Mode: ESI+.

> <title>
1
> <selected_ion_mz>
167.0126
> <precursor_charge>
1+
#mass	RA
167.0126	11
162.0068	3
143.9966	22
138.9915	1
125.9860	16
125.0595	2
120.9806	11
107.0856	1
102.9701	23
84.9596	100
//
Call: Reads as inorganic or metal-containing ion. Retention 389 s.

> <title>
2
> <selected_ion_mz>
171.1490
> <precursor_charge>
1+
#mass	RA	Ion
171.1489	100	precursor
153.0912	2
148.9771	3
142.1464	3
131.0549	1
130.9662	2
130.1587	1
130.1225	2
130.0496	5
125.0960	1
111.0800	1
108.0387	1
107.0854	2
100.1120	13	C6H14N+ (loss of C3H5NO)
90.0742	1
89.0708	54	C3H9N2O+ (loss of C6H10)
88.9525	2
84.0443	3	C4H6NO+ (loss of C5H13N)
83.0854	7	C6H11+ (loss of C3H8N2O)
74.0235	1
72.0443	25	C3H6NO+ (loss of C6H13N)
55.0544	1
//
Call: [M+H]+ of C9H18N2O; best candidate, uncertain: 3-Cyclohexyl-1,1-dimethylurea, CN(C)C(=O)NC1CCCCC1. Retention 388 s.
Ranked candidates for C9H18N2O [M+H]+: 3-Cyclohexyl-1,1-dimethylurea, CN(C)C(=O)NC1CCCCC1: 0.63; something else: 0.37

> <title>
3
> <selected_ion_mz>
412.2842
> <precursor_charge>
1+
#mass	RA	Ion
412.2838	77	precursor
395.2758	6
394.2732	28	C26H36NO2+ (loss of H2O)
384.2889	10	C25H38NO2+ (loss of CO)
355.2142	4
243.1734	4	C17H23O+
231.1745	8	C16H23O+
225.1631	8	C17H21+
224.1640	5	C13H22NO2+
217.1945	9	C16H25+
215.1108	6
214.1071	100
213.1637	12	C16H21+
201.1638	4	C15H21+
199.1484	4
196.1330	6	C11H18NO2+
196.0968	13	C10H14NO3+
182.1174	54	C10H16NO2+
170.1173	15	C9H16NO2+
143.0853	7	C11H11+
97.0648	5	C6H9O+
95.0853	4
//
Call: Ion formula C26H38NO3+; adduct and structure open. Class: Prenol lipids. Retention 388 s.

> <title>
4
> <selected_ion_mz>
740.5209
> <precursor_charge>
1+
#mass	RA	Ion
600.5059	2
599.5042	12	C39H67O4+
338.2743	3
337.2734	26	C21H37O3+
307.2817	15
306.2787	100	C20H36NO+
121.1014	1
109.1009	3
107.0855	1
97.1013	1
95.0853	7	C7H11+
93.0699	2
83.0856	2
81.0699	5	C6H9+
69.0699	5	C5H9+
67.0544	6	C5H7+
57.0700	1
//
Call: Likely formula C41H74NO8P ([M+H]+, ion C41H75NO8P+). Class: Glycerophospholipids. Retention 397 s.
Ranked candidates for C41H74NO8P [M+H]+: LNAPE 18:2/N-18:2, CCCCCC=CCC=CCCCCCCCC(=O)NCCOP(=O)(O)OCC(O)COC(=O)CCCCCCCC=CCC=CCCCCC: 0.30; something else: 0.70

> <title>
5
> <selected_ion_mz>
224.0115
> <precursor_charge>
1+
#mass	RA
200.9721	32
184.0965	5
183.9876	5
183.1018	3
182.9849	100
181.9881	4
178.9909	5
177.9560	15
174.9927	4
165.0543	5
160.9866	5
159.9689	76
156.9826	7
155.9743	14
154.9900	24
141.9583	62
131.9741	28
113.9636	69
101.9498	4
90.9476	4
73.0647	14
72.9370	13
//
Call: Reads as inorganic or metal-containing ion. Retention 402 s.

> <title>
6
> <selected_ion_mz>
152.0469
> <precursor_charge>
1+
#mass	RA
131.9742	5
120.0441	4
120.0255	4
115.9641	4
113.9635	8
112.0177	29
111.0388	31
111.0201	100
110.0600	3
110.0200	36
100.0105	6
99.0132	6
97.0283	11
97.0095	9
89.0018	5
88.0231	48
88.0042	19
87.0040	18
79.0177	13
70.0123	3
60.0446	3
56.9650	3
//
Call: Ion formula probably C6H11KNO+. This ion alone may not settle the call. Much of the strong signal is not assigned to this ion. Retention 396 s.

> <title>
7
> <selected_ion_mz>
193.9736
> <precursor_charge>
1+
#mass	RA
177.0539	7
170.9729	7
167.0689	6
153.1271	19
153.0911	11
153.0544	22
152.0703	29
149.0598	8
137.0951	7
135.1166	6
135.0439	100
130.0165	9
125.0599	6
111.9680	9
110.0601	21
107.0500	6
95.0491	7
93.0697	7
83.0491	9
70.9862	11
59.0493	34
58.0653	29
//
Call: Unassigned. Retention 390 s.

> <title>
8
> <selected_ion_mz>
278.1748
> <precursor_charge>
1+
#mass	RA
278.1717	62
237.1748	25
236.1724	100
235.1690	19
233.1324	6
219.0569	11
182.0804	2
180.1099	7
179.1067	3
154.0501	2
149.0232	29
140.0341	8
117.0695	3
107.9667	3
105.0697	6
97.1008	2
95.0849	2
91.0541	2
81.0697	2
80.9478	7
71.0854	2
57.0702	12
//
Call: Losses from the precursor: HNCO to 235.1690. By mass alone: 140.0341 C6H6NO3+, 105.0697 C8H9+, 57.0702 C4H9+. Retention 401 s.

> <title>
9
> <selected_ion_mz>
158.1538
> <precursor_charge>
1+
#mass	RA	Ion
158.1538	100	precursor
140.1064	3
140.0702	3
135.9706	3
117.9599	3
117.1097	3
116.1069	8	C6H14NO+ (loss of C3H6)
116.0711	2
115.0469	2
113.0593	2
112.0757	4
102.0912	16	C5H12NO+ (loss of C4H8)
100.0758	9	C5H10NO+ (loss of C4H10)
98.0961	4	C6H12N+ (loss of C3H8O)
95.0854	9	C7H11+ (loss of C2H9NO)
95.0308	3
90.9765	20
88.0753	2	C4H10NO+ (loss of C5H10)
72.0806	11	C4H10N+ (loss of C5H10O)
72.0444	5	C3H6NO+ (loss of C6H14)
58.0653	10	C3H8N+
//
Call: Ion formula C9H20NO+; adduct and structure open. Retention 390 s.

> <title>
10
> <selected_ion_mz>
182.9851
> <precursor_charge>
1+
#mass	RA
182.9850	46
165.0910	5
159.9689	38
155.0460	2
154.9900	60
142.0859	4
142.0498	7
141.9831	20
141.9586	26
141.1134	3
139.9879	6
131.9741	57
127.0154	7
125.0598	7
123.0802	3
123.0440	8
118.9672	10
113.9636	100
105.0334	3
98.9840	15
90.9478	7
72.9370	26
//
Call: Reads as inorganic or metal-containing ion. Retention 394 s.

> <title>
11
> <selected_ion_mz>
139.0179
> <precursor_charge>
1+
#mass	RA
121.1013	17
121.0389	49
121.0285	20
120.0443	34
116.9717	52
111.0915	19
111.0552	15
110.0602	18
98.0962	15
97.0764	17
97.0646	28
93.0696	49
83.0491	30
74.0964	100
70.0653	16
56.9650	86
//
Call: Likely calcium adduct ion: CaC4H7N2O+. This scan alone may not settle the call. Retention 394 s.

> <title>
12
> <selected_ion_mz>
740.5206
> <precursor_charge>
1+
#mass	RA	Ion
600.5062	2
599.5013	10	C39H67O4+
551.5052	1
338.2762	4
337.2731	25	C21H37O3+
307.2821	13
306.2786	100	C20H36NO+
123.1168	1
109.1010	3
107.0851	2
97.1010	2
95.0853	6	C7H11+
93.0698	1
83.0853	2
81.0697	7	C6H9+
69.0700	4
67.0543	5	C5H7+
55.0545	3
//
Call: Tentatively LNAPE 18:2/N-18:2, CCCCCC=CCC=CCCCCCCCC(=O)NCCOP(=O)(O)OCC(O)COC(=O)CCCCCCCC=CCC=CCCCCC or a related isomer (C41H74NO8P, [M+H]+). Class: Glycerophospholipids. Retention 407 s.
Ranked candidates for C41H74NO8P [M+H]+: LNAPE 18:2/N-18:2, CCCCCC=CCC=CCCCCCCCC(=O)NCCOP(=O)(O)OCC(O)COC(=O)CCCCCCCC=CCC=CCCCCC: 0.64; something else: 0.36

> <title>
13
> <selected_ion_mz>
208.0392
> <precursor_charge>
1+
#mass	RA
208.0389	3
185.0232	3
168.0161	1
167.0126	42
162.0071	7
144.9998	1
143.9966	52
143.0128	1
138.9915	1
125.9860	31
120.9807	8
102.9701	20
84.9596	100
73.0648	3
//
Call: Likely calcium adduct ion: CaC7H10N3O2+. Retention 403 s.

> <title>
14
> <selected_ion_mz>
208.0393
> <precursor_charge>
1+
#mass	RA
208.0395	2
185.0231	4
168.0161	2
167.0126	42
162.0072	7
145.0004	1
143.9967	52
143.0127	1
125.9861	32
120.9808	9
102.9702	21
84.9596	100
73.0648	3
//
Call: Likely calcium adduct ion: CaC7H10N3O2+. Retention 393 s.

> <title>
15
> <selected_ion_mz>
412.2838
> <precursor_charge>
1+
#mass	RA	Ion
412.2836	89	precursor
395.2772	5
394.2734	33	C26H36NO2+ (loss of H2O)
384.2897	9	C25H38NO2+ (loss of CO)
355.2157	5
243.1740	5	C17H23O+
231.1739	11	C16H23O+
225.1637	8	C17H21+
224.1639	5	C13H22NO2+
217.1953	8	C16H25+
215.1108	6
214.1071	100
213.1637	14	C16H21+
201.1638	4	C15H21+
196.1335	8	C11H18NO2+
196.0963	10	C10H14NO3+
183.1202	4
182.1174	60	C10H16NO2+
170.1174	16	C9H16NO2+
143.0851	6	C11H11+
119.0852	4	C9H11+
95.0854	4
//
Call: Ion formula C26H38NO3+; adduct and structure open. Class: Prenol lipids. Retention 409 s.

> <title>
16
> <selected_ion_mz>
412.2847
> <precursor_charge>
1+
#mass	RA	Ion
412.2837	89	precursor
395.2757	4
394.2732	32	C26H36NO2+ (loss of H2O)
384.2898	8	C25H38NO2+ (loss of CO)
243.1744	5	C17H23O+
231.1740	8	C16H23O+
225.1635	10	C17H21+
224.1643	4	C13H22NO2+
217.1949	9	C16H25+
215.1110	8
214.1072	100
213.1633	13	C16H21+
201.1630	6	C15H21+
196.1330	8	C11H18NO2+
196.0970	9	C10H14NO3+
183.1198	4
182.1175	60	C10H16NO2+
170.1174	15	C9H16NO2+
161.1321	5	C12H17+
143.0854	6	C11H11+
119.0854	4
109.1010	4
//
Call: Ion formula C26H38NO3+; adduct and structure open. Class: Prenol lipids. Retention 398 s.

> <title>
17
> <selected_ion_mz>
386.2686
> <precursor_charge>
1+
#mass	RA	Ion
386.2680	100	precursor
369.2599	4
368.2577	52	C24H34NO2+ (loss of H2O)
358.2722	2
311.1888	4
214.1071	75
199.1476	9	C15H19+
196.1333	19	C11H18NO2+
196.0967	5	C10H14NO3+
191.1795	13	C14H23+
189.1637	4	C14H21+
182.1177	8	C10H16NO2+
175.1478	9	C13H19+
173.1321	22	C13H17+
171.1195	3
170.1175	35	C9H16NO2+
119.0856	3
103.0518	2
95.0856	4	C7H11+
80.1016	2
67.9725	2
//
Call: Likely formula C24H35NO3 ([M+H]+, ion C24H36NO3+). Retention 408 s.

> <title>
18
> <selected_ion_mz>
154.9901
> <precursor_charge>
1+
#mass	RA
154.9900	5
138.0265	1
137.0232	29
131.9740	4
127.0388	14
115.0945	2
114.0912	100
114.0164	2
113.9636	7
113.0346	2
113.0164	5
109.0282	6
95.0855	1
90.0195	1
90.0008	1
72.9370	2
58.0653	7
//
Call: Likely iron adduct ion: FeC4H7N2O+. This scan alone may not settle the call. Retention 395 s.

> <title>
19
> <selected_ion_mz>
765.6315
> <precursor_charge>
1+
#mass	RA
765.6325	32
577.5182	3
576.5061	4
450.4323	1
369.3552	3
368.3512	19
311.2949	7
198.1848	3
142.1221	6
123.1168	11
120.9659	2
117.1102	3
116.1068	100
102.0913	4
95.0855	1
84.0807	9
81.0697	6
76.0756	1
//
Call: By mass alone: 123.1168 C9H15+, 116.1068 C6H14NO+, 84.0807 C5H10N+, 81.0697 C6H9+. Retention 406 s.

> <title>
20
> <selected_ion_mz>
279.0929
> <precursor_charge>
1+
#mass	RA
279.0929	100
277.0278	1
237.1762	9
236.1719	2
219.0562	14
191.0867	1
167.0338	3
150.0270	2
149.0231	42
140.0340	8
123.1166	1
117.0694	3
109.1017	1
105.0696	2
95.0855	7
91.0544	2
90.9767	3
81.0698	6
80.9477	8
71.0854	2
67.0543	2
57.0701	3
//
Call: Ion formula C18H16OP+; adduct and structure open. Retention 402 s.

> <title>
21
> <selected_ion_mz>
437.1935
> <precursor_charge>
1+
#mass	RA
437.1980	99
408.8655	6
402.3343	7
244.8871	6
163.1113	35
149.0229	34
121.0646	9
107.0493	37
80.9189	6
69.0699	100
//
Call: By mass alone: 163.1113 C11H15O+, 121.0646 C8H9O+, 107.0493 C7H7O+, 69.0699 C5H9+. Ranked ion formulas (unconfirmed): C19H34O9P+, score 0.30; C26H29O6+, score 0.14; C24H30NaO6+, score 0.12. Retention 392 s.

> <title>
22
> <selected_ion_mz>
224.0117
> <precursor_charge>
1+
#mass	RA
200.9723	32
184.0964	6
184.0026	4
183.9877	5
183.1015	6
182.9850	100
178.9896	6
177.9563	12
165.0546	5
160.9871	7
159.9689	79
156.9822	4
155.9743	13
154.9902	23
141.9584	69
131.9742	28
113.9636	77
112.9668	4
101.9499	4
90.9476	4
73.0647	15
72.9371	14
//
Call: Reads as inorganic or metal-containing ion. Retention 392 s.

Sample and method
Source: Alternaria
Mass spectrometer: Q Exactive
Extract: ethyl acetate
Method: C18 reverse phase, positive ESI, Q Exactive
Material: fungal culture extract
Time: 3 weeks
Study: Chemical and Genetic Fungal Diversity
Accession: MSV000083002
